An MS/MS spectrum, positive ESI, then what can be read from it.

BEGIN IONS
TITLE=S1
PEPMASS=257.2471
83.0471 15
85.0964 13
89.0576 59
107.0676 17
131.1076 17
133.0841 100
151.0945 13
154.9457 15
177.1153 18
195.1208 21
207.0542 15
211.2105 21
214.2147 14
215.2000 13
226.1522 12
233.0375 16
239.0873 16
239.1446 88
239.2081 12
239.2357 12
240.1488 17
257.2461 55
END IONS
Tentative composition C16H33O2+. Some main peaks are unassigned, so the spectrum may be mixed. It comes off at 1.9 min.

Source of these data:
Organism: Homo sapiens
Acquired on: maXis
Study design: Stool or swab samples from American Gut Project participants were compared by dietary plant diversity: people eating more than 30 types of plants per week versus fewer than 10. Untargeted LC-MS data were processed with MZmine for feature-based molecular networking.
Method: maXis QTOF LC-MS
Title: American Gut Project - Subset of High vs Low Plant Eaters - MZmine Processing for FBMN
